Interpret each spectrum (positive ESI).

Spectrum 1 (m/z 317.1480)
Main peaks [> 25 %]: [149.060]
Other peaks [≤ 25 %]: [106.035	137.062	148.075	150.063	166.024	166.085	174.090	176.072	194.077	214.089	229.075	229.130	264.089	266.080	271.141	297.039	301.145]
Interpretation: The ion is C17H21N2O4+. A better scan would help confirm this. Estimated probability 0.96. Retention time: 3.2 min.
Peak formulas, by exact mass: 148.075: C9H10NO+; 149.060: C9H9O2+; 229.075: C16H9N2+ (CH12O4 lost)

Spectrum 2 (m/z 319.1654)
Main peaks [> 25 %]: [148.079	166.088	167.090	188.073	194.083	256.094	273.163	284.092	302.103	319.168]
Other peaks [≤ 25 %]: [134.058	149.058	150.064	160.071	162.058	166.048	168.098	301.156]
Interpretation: Tentative composition C17H23N2O4+. A better scan would help confirm this. Much of the strong signal is not assigned to this ion. Retention time: 3.3 min.

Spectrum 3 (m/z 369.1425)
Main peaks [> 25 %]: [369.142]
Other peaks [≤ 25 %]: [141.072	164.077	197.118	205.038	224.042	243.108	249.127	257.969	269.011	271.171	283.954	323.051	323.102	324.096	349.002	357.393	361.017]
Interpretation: The ion is C18H22N2NaO5+. This ion alone may not settle the call. Retention time: 3.4 min.

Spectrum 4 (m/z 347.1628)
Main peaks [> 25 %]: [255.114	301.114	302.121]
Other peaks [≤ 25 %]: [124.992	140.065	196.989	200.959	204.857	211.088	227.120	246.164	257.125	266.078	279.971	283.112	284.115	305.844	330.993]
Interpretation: Tentative composition C18H23N2O5+. A better scan would help confirm this. Much of the strong signal is not assigned to this ion. Retention time: 3.4 min.

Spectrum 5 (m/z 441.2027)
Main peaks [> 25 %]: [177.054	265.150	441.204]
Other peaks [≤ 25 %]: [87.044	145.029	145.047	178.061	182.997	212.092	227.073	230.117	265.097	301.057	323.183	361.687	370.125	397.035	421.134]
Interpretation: [M+H]+ of C24H28N2O6; probably Diferuloyl putrescine, COc1cc(C=CC(=O)NCCCCNC(=O)C=Cc2ccc(O)c(OC)c2)ccc1O or a near isomer. Estimated probability 0.74. Retention time: 3.5 min.
Structure candidates for C24H28N2O6 [M+H]+, most likely first: Diferuloyl putrescine, COc1cc(C=CC(=O)NCCCCNC(=O)C=Cc2ccc(O)c(OC)c2)ccc1O 45%; COc1ccc(C=CC(=O)NCCCCNC(=O)C=Cc2ccc(OC)c(O)c2)cc1O 11%; none of these 44%
Peak formulas, by exact mass: 87.044: C4H7O2+; 145.029: C9H5O2+; 177.054: C10H9O3+; 212.092: C10H14NO4+; 230.117: C14H16NO2+; 265.097: C16H13N2O2+; 441.204: C24H29N2O6+ precursor

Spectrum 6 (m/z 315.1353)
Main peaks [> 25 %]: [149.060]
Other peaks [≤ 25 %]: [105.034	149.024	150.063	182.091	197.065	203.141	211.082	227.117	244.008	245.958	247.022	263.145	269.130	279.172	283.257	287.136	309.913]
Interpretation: Likely formula C17H18N2O4 ([M+H]+, ion C17H19N2O4+). Estimated probability 0.80. Retention time: 3.5 min.
Peak formulas, by exact mass: 105.034: C7H5O+; 149.024: C8H5O3+; 149.060: C9H9O2+; 227.117: C14H15N2O+ (C3H4O3 lost); 269.130: C16H17N2O2+ (CH2O2 lost)

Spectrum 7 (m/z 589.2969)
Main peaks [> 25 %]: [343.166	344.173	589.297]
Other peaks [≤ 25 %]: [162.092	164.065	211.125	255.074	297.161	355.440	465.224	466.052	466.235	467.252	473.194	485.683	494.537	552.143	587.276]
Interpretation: Tentative composition C33H39N4O6+. What was isolated is the M+2 isotope of that ion. Estimated probability 0.52. Retention time: 3.7 min.

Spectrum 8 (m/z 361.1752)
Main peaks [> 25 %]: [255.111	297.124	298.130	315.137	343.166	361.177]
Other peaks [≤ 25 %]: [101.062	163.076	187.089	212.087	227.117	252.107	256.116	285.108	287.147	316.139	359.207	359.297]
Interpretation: Tentative composition C19H25N2O5+. Estimated probability 0.58. Retention time: 3.8 min.
Structure candidates for C19H24N2O5 [M+H]+, most likely first: CCOC(=O)C(=NO)C1=NC2(CCCC2)Cc2cc(OC)c(OC)cc21 40%; CCOC(=O)c1cnc2c(OC)cccc2c1NCCCCCC(=O)O 5%; none of these 55%
Peak formulas, by exact mass: 163.076: C10H11O2+; 227.117: C14H15N2O+; 297.124: C17H17N2O3+ (C2H8O2 lost); 315.137: C17H19N2O4+ (C2H6O lost); 343.166: C19H23N2O4+ (H2O lost); 361.177: C19H25N2O5+ precursor

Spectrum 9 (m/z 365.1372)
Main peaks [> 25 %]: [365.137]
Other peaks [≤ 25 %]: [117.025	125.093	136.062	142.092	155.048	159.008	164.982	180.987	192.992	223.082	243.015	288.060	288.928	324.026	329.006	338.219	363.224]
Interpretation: The ion is C20H22NaO5+. This ion alone may not settle the call. Retention time: 3.8 min.

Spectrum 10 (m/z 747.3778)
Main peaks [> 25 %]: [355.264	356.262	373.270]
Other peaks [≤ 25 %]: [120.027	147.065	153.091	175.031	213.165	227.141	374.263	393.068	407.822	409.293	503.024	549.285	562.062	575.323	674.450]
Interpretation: Likely formula C36H58O16 ([M+H]+, ion C36H59O16+). Retention time: 3.9 min.

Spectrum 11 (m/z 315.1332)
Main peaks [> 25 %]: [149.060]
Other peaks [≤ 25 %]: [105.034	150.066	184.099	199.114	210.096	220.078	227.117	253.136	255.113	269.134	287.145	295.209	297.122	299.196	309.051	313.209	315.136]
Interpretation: Likely formula C17H18N2O4 ([M+H]+, ion C17H19N2O4+). A better scan would help confirm this. Estimated probability 0.87. Retention time: 3.9 min.
Peak formulas, by exact mass: 105.034: C7H5O+; 149.060: C9H9O2+; 227.117: C14H15N2O+ (C3H4O3 lost); 255.113: C15H15N2O2+ (C2H4O2 lost); 297.122: C17H17N2O3+ (H2O lost); 315.136: C17H19N2O4+ precursor

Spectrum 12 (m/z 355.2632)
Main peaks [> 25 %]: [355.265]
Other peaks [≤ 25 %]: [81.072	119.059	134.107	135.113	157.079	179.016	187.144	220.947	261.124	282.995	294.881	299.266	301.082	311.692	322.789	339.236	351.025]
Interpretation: Tentative composition C24H35O2+. A better scan would help confirm this. Retention time: 4.0 min.

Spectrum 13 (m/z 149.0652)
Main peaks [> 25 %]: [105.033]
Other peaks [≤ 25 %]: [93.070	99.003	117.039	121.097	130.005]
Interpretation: Neutral losses: CH4O to 117.039. No formula scored well. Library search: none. Retention time: 4.0 min.

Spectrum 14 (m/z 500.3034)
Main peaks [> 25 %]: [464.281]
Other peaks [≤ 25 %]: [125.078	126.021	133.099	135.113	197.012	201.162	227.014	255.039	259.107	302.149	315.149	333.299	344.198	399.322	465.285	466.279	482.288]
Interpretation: [M+H]+ of C26H45NO6S; best candidate, uncertain: Taurodeoxycholic acid, CC(CCC(=O)NCCS(=O)(=O)O)C1CCC2C3CCC4CC(O)CCC4(C)C3CC(O)C12C. Estimated probability 0.56. Retention time: 4.1 min.
Structure candidates for C26H45NO6S [M+H]+, most likely first: Taurodeoxycholic acid, CC(CCC(=O)NCCS(=O)(=O)O)C1CCC2C3CCC4CC(O)CCC4(C)C3CC(O)C12C 56%; CC(CCC(=O)NCCS(=O)(=O)O)C1CCC2C1C(C)CC1C2C(O)CC2CC(O)CCC21C 8%; Taurochenodeoxycholic acid, CC(CCC(=O)NCCS(=O)(=O)O)C1CCC2C3C(O)CC4CC(O)CCC4(C)C3CCC12C 4%; none of these 32%
Peak formulas, by exact mass: 126.021: C2H8NO3S+; 197.012: C5H9O6S+; 201.162: C15H21+; 333.299: C19H41O4+; 464.281: C26H42NO4S+ (2 H2O lost)

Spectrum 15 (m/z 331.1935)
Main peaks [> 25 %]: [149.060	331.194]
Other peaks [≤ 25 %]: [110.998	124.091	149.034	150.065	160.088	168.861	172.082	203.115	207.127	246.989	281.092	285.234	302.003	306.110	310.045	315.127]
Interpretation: The ion is C20H27O4+. A better scan would help confirm this. Estimated probability 0.90. Retention time: 4.2 min.
Peak formulas, by exact mass: 149.060: C9H9O2+; 331.194: C20H27O4+ precursor

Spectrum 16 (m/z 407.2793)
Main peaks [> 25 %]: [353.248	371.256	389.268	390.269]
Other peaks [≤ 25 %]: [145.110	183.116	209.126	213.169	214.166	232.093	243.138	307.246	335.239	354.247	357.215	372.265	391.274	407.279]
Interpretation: The ion is C24H39O5+. A better scan would help confirm this. Estimated probability 0.98. Retention time: 4.3 min.
Peak formulas, by exact mass: 183.116: C14H15+; 307.246: C16H35O5+; 335.239: C24H31O+ (H8O4 lost); 353.248: C24H33O2+ (3 H2O lost); 371.256: C24H35O3+ (2 H2O lost); 389.268: C24H37O4+ (H2O lost); 407.279: C24H39O5+ precursor

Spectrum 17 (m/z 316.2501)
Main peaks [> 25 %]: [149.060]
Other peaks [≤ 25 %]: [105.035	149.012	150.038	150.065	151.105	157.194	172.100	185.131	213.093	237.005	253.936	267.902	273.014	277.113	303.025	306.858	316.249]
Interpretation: The ion is C17H34NO4+. Class: Fatty Acyls. A better scan would help confirm this. Estimated probability 0.98. Retention time: 4.3 min.
Peak formulas, by exact mass: 105.035: C7H5O+; 149.060: C9H9O2+; 316.249: C17H34NO4+ precursor

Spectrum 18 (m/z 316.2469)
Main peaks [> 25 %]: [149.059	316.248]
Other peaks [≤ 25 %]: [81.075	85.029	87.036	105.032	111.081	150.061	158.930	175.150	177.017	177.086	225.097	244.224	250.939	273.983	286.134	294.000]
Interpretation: The ion is C17H34NO4+. A better scan would help confirm this. Estimated probability 0.97. Retention time: 4.3 min.
Peak formulas, by exact mass: 85.029: C4H5O2+; 105.032: C7H5O+; 111.081: C7H11O+; 149.059: C9H9O2+; 316.248: C17H34NO4+ precursor

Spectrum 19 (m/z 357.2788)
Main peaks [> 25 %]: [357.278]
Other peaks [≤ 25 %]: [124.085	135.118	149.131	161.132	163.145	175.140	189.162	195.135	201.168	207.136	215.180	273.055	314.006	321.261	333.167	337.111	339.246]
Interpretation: Tentative composition C24H37O2+. Retention time: 4.4 min.

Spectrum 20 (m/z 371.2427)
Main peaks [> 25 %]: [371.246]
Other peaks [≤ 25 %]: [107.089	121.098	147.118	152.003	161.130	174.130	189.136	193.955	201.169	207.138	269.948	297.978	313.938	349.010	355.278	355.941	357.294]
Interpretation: Tentative composition C20H35O6+. Retention time: 4.4 min.

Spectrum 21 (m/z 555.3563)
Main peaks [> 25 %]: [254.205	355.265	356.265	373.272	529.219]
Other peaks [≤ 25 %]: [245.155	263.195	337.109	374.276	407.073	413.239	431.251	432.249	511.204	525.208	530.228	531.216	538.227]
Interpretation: Tentative composition C30H51O9+. A better scan would help confirm this. Much of the strong signal is not assigned to this ion. Retention time: 4.5 min.

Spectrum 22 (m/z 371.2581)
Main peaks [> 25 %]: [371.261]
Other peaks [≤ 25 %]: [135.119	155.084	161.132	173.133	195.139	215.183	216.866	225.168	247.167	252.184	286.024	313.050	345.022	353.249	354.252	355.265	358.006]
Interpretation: The ion is C24H35O3+. Retention time: 4.5 min.

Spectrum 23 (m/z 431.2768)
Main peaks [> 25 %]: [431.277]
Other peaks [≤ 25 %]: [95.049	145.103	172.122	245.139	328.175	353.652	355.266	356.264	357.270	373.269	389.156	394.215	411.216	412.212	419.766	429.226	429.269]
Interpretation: Tentative composition C24H40NaO5+. Retention time: 4.5 min.

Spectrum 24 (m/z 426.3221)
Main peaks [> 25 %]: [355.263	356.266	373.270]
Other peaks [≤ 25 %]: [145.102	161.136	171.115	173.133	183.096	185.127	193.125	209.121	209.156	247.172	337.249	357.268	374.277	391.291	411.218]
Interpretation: The ion is C24H44NO5+. A better scan would help confirm this. Retention time: 4.6 min.

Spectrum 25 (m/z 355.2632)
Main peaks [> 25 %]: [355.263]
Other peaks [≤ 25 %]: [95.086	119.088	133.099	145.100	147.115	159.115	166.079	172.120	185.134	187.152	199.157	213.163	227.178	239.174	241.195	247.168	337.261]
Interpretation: Tentative composition C24H35O2+. Retention time: 4.6 min.

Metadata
Sample origin: Homo sapiens
MS platform: impact
Sample: extract: ethanol-water (9:1); time: day 2; method: C18 reverse phase, ESI positive, Maxis Impact HD; clinical group: healthy; material: feces
Data set: Malawi Legume Study
Repository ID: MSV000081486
